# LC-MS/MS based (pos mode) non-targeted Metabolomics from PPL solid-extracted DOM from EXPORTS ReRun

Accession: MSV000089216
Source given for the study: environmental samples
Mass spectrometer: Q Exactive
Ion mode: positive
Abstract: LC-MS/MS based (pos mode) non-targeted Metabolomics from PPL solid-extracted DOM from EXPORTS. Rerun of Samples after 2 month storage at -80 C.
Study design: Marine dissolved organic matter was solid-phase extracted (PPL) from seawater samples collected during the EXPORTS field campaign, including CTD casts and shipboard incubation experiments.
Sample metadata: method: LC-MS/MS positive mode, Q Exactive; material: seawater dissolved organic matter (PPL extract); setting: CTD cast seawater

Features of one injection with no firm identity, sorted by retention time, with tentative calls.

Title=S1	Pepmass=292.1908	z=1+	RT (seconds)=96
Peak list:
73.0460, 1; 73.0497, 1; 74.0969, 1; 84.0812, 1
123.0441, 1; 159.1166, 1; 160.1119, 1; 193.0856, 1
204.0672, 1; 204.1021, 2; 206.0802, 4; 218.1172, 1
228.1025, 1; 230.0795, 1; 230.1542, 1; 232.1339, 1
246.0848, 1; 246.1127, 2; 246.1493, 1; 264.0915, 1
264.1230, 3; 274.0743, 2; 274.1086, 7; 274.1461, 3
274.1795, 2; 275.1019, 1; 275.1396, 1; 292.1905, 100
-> Tentative composition C17H26NO3+.

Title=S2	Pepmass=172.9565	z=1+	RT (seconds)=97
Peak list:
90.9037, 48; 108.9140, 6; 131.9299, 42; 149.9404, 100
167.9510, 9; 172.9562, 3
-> Likely inorganic or metal-containing ion. (p = 0.80)

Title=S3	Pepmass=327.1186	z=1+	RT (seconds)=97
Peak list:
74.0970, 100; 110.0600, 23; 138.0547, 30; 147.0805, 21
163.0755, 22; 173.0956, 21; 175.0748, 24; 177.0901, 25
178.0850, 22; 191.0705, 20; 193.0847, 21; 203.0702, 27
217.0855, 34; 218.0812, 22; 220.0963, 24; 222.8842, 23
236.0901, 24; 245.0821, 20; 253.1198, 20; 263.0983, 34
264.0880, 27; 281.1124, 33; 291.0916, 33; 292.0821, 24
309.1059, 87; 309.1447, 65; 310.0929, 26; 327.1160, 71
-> Tentative composition C14H19N2O7+. (p = 0.60).
Peak assignments: 327.1160 C14H19N2O7+ precursor; 310.0929 C14H16NO7+ loss of NH3; 292.0821 C14H14NO6+ loss of H2O + NH3; 264.0880 C13H14NO5+ loss of CH5NO2; 253.1198 C12H17N2O4+ loss of C2H2O3; 220.0963 C12H14NO3+ loss of C2H5NO4; 218.0812 C12H12NO3+ loss of C2H7NO4; 217.0855 C13H13O3+ loss of CH6N2O4; 203.0702 C12H11O3+ loss of C2H8N2O4; 191.0705 C11H11O3+ loss of C3H8N2O4; 175.0748 C11H11O2+ loss of C3H8N2O5; 173.0956 C12H13O+ loss of C2H6N2O6; 163.0755 C10H11O2+ loss of C4H8N2O5; 147.0805 C10H11O+ loss of C4H8N2O6; 138.0547 C7H8NO2+ loss of C7H11NO5; 110.0600 C6H8NO+; 74.0970 C4H12N+
Ranked candidates for C14H18N2O7 [M+H]+: Humilixanthin, O=C(O)C1=CC(=CC=NC(CCCO)C(=O)O)CC(C(=O)O)N1, p=0.20; something else, p=0.80

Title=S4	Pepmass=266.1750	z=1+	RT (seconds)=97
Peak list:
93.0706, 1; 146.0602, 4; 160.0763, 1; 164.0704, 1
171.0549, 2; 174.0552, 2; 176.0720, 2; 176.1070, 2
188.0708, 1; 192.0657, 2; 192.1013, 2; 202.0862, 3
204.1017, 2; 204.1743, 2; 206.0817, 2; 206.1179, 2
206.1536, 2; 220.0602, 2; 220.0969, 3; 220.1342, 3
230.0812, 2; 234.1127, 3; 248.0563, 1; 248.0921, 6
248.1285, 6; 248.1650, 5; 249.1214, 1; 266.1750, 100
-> Tentative composition C15H24NO3+.

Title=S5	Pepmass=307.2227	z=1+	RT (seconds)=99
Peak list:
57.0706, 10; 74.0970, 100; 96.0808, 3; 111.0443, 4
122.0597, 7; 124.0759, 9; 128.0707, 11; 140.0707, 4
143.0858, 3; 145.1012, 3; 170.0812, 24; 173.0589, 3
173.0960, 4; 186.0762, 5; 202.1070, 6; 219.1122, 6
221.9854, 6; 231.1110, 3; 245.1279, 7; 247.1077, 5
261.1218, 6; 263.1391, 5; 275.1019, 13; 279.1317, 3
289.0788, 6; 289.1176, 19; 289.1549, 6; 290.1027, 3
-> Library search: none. No formula scored well. Low-mass fragments fit 74.0970 C4H12N+.

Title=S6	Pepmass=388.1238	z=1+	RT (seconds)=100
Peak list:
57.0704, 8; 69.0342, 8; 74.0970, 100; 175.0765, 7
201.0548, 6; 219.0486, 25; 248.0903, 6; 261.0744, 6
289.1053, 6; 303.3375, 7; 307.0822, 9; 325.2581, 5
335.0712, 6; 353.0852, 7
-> Tentative composition C16H22NO10+. Another ion of the same compound would help confirm this. (p = 0.72).
Peak assignments: 307.0822 C15H15O7+ loss of CH7NO3; 201.0548 C12H9O3+ loss of C4H13NO7; 175.0765 C11H11O2+; 74.0970 C4H12N+; 69.0342 C4H5O+; 57.0704 C4H9+

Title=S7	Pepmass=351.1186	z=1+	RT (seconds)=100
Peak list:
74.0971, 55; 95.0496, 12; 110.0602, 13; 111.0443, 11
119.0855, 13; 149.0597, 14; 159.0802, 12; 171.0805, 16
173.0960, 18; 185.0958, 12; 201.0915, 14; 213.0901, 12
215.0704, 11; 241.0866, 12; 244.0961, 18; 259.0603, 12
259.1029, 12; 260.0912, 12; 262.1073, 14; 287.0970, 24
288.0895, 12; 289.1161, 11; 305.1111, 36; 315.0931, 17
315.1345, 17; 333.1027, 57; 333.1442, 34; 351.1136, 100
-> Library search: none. No formula scored well. Low-mass fragments fit 173.0960 C12H13O+, 171.0805 C12H11O+, 119.0855 C9H11+, 111.0443 C6H7O2+, 110.0602 C6H8NO+, 95.0496 C6H7O+, 74.0971 C4H12N+.

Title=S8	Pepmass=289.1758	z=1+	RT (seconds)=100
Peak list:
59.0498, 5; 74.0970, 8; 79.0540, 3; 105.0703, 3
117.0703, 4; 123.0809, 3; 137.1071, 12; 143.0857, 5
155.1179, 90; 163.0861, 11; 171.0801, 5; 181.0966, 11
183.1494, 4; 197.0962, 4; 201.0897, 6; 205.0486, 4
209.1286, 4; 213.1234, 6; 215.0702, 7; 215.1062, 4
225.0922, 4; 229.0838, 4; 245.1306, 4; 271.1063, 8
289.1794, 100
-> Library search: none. Tentative formulas, best first: C13H25N2O5+, score 0.36. Low-mass fragments fit 155.1179 C8H15N2O+, 74.0970 C4H12N+.

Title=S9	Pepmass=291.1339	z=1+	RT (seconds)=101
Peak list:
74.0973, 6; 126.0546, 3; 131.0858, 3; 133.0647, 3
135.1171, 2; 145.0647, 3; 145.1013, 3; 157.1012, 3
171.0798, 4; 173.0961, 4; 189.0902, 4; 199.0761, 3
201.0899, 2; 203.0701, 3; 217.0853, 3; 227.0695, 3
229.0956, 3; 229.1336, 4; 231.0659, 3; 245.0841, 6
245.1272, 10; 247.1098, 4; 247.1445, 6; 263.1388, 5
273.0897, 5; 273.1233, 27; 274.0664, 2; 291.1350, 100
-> Likely formula C15H18N2O4 ([M+H]+, ion C15H19N2O4+). (p = 0.72).
Peak assignments: 291.1350 C15H19N2O4+ precursor; 273.1233 C15H17N2O3+ loss of H2O; 263.1388 C14H19N2O3+ loss of CO; 247.1445 C14H19N2O2+ loss of CO2; 231.0659 C13H11O4+ loss of C2H8N2; 229.1336 C14H17N2O+ loss of CH2O3; 203.0701 C12H11O3+ loss of C3H8N2O; 199.0761 C13H11O2+ loss of C2H8N2O2; 173.0961 C12H13O+ loss of C3H6N2O3; 171.0798 C12H11O+ loss of C3H8N2O3; 157.1012 C12H13+ loss of C3H6N2O4; 145.1013 C11H13+ loss of C4H6N2O4; 145.0647 C10H9O+ loss of C5H10N2O3; 135.1171 C10H15+ loss of C5H4N2O4; 133.0647 C9H9O+ loss of C6H10N2O3; 131.0858 C10H11+ loss of C5H8N2O4; 126.0546 C6H8NO2+ loss of C9H11NO2; 74.0973 C4H12N+

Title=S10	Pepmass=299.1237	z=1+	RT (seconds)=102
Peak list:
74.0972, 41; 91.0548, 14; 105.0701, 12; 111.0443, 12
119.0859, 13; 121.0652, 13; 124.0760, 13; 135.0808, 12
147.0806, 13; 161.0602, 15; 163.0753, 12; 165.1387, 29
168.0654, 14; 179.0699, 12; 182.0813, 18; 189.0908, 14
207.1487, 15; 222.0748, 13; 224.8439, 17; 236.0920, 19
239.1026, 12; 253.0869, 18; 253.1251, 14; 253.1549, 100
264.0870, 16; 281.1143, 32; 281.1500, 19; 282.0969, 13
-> Tentative composition C13H19N2O6+. This scan alone may not settle the call. (p = 0.80).
Peak assignments: 282.0969 C13H16NO6+ loss of NH3; 281.1143 C13H17N2O5+ loss of H2O; 264.0870 C13H14NO5+ loss of H2O + NH3; 239.1026 C11H15N2O4+ loss of C2H4O2; 236.0920 C12H14NO4+ loss of CH5NO2; 189.0908 C12H13O2+ loss of CH6N2O4; 182.0813 C9H12NO3+ loss of C4H7NO3; 179.0699 C10H11O3+ loss of C3H8N2O3; 168.0654 C8H10NO3+ loss of C5H9NO3; 165.1387 C10H17N2+ loss of C3H2O6; 163.0753 C10H11O2+ loss of C3H8N2O4; 161.0602 C10H9O2+ loss of C3H10N2O4; 147.0806 C10H11O+ loss of C3H8N2O5; 135.0808 C9H11O+ loss of C4H8N2O5; 124.0760 C7H10NO+ loss of C6H9NO5; 121.0652 C8H9O+ loss of C5H10N2O5; 119.0859 C9H11+ loss of C4H8N2O6; 111.0443 C6H7O2+ loss of C7H12N2O4; 105.0701 C8H9+ loss of C5H10N2O6; 91.0548 C7H7+; 74.0972 C4H12N+

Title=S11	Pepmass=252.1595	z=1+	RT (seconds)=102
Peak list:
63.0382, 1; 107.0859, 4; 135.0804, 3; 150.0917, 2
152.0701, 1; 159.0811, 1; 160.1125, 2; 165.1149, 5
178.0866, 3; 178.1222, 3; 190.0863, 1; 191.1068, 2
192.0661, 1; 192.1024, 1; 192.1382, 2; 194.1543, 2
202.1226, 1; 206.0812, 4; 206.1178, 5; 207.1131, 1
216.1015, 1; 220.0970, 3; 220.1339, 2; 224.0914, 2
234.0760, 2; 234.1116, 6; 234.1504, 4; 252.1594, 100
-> Likely formula C14H21NO3 ([M+H]+, ion C14H22NO3+). (p = 0.75).
Peak assignments: 252.1594 C14H22NO3+ precursor; 220.1339 C13H18NO2+ loss of CH4O; 206.1178 C12H16NO2+ loss of C2H6O; 202.1226 C13H16NO+ loss of CH6O2; 194.1543 C12H20NO+ loss of C2H2O2; 192.1382 C12H18NO+ loss of C2H4O2; 192.1024 C11H14NO2+ loss of C3H8O; 191.1068 C12H15O2+ loss of C2H7NO; 190.0863 C11H12NO2+ loss of C3H10O; 178.1222 C11H16NO+ loss of C3H6O2; 178.0866 C10H12NO2+ loss of C4H10O; 165.1149 C10H15NO+•; 160.1125 C11H14N+ loss of C3H8O3; 159.0811 C11H11O+ loss of C3H11NO2; 152.0701 C8H10NO2+ loss of C6H12O; 150.0917 C9H12NO+ loss of C5H10O2; 135.0804 C9H11O+ loss of C5H11NO2; 107.0859 C8H11+ loss of C6H11NO3

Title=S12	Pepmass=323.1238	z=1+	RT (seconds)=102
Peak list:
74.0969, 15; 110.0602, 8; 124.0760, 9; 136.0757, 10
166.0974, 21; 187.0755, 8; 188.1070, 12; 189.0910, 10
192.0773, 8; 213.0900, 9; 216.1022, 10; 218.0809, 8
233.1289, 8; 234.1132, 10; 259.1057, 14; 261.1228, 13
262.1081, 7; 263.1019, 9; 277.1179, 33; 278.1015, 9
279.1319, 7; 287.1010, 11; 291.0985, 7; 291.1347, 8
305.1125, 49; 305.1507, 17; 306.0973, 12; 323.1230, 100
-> Ion formula C15H19N2O6+; adduct and structure open.

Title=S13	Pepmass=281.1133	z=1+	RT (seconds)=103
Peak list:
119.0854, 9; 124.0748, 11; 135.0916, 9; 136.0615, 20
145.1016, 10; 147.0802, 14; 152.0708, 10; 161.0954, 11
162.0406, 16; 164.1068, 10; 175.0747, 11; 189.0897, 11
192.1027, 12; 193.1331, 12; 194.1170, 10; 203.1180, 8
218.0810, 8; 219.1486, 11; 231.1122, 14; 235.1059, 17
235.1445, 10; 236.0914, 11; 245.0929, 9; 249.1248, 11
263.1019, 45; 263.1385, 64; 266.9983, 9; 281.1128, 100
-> Ion formula C13H17N2O5+; adduct and structure open. This scan alone may not settle the call.

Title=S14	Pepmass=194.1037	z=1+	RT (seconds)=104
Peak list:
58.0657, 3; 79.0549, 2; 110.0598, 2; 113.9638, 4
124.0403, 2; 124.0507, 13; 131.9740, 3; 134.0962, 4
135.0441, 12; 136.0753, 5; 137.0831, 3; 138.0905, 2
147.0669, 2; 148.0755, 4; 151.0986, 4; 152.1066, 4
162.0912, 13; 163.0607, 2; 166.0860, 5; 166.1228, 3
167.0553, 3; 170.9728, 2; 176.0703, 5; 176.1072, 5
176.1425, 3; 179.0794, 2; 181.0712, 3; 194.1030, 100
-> Likely formula C8H11N5O ([M+H]+, ion C8H12N5O+).

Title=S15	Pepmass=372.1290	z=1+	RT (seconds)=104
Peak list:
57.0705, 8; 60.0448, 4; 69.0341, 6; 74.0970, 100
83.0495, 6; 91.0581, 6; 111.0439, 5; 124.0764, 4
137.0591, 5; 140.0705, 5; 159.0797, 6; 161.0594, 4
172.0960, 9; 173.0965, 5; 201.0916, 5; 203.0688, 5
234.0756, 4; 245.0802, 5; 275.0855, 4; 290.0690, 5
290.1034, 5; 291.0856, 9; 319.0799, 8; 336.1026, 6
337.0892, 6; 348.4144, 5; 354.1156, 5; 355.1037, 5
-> Tentative composition C16H22NO9+. (p = 0.60).
Peak assignments: 355.1037 C16H19O9+ loss of NH3; 290.1034 C15H16NO5+ loss of CH6O4; 201.0916 C13H13O2+ loss of C3H9NO7; 161.0594 C10H9O2+; 140.0705 C7H10NO2+; 137.0591 C8H9O2+; 124.0764 C7H10NO+; 111.0439 C6H7O2+; 83.0495 C5H7O+; 74.0970 C4H12N+; 69.0341 C4H5O+; 60.0448 C2H6NO+; 57.0705 C4H9+

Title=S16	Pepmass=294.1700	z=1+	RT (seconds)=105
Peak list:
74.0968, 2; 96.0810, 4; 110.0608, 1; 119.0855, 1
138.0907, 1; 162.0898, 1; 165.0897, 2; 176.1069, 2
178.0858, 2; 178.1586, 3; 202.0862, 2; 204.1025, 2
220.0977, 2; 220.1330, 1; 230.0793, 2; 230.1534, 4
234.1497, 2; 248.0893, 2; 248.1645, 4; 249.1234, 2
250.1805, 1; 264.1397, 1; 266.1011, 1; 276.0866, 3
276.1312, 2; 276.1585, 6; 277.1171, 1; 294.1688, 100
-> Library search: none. No formula scored well. Neutral losses: CO2 to 250.1805, CH2O2 to 248.1645, C2H4O2 to 234.1497, CH2O2 + H2O to 230.1534. Low-mass fragments fit 119.0855 C9H11+, 96.0810 C6H10N+, 74.0968 C4H12N+.

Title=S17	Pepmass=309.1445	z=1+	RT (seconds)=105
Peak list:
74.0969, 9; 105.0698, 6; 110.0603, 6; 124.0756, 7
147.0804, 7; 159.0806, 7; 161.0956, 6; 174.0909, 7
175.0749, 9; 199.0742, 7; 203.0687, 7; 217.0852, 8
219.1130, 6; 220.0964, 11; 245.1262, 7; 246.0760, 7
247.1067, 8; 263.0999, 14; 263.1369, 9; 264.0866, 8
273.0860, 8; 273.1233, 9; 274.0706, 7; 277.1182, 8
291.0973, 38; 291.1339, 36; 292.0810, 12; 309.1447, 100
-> Ion formula C15H21N2O5+; adduct and structure open. (p = 0.99).
Peak assignments: 309.1447 C15H21N2O5+ precursor; 291.1339 C15H19N2O4+ loss of H2O; 277.1182 C14H17N2O4+ loss of CH4O; 273.1233 C15H17N2O3+ loss of 2 H2O; 264.0866 C13H14NO5+ loss of C2H7N; 246.0760 C13H12NO4+ loss of C2H9NO; 220.0964 C12H14NO3+ loss of C3H7NO2; 219.1130 C12H15N2O2+ loss of C3H6O3; 175.0749 C11H11O2+ loss of C4H10N2O3; 174.0909 C11H12NO+ loss of C4H9NO4; 161.0956 C11H13O+ loss of C4H8N2O4; 159.0806 C11H11O+ loss of C4H10N2O4; 147.0804 C10H11O+ loss of C5H10N2O4; 124.0756 C7H10NO+ loss of C8H11NO4; 110.0603 C6H8NO+ loss of C9H13NO4; 105.0698 C8H9+; 74.0969 C4H12N+

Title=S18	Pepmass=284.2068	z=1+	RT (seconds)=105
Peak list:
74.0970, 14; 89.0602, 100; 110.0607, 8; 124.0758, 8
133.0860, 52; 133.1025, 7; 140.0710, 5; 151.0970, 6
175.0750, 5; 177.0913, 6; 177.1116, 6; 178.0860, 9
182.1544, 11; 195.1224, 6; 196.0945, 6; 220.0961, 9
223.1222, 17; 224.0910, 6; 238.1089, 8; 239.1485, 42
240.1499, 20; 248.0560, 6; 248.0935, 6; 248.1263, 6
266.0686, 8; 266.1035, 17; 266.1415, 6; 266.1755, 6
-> Likely formula C12H26O6 ([M+NH4]+, ion C12H30NO6+). This scan alone may not settle the call. (p = 0.86).
Peak assignments: 239.1485 C10H23O6+ loss of C2H7N; 195.1224 C8H19O5+ loss of C4H11NO; 182.1544 C11H20NO+ loss of CH10O5; 151.0970 C6H15O4+ loss of C6H15NO2; 133.0860 C6H13O3+ loss of C6H17NO3; 89.0602 C4H9O2+ loss of C8H21NO4

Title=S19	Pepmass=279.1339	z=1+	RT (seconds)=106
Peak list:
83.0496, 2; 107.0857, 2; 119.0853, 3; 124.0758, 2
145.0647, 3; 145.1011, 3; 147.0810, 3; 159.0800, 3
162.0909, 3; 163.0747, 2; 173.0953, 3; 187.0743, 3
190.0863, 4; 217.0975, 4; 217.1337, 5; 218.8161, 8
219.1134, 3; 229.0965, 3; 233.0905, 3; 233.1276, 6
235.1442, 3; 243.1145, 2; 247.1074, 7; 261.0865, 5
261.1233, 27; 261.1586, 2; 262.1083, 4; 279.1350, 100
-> Tentative composition C14H19N2O4+. (p = 0.76).
Peak assignments: 279.1350 C14H19N2O4+ precursor; 262.1083 C14H16NO4+ loss of NH3; 261.1233 C14H17N2O3+ loss of H2O; 247.1074 C13H15N2O3+ loss of CH4O; 235.1442 C13H19N2O2+ loss of CO2; 219.1134 C12H15N2O2+ loss of C2H4O2; 217.1337 C13H17N2O+ loss of CH2O3; 217.0975 C12H13N2O2+ loss of C2H6O2; 190.0863 C11H12NO2+ loss of C3H7NO2; 162.0909 C10H12NO+ loss of C4H7NO3; 159.0800 C11H11O+ loss of C3H8N2O3; 147.0810 C10H11O+ loss of C4H8N2O3; 145.1011 C11H13+ loss of C3H6N2O4; 145.0647 C10H9O+ loss of C4H10N2O3; 124.0758 C7H10NO+ loss of C7H9NO3; 119.0853 C9H11+ loss of C5H8N2O4; 107.0857 C8H11+ loss of C6H8N2O4; 83.0496 C5H7O+ loss of C9H12N2O3
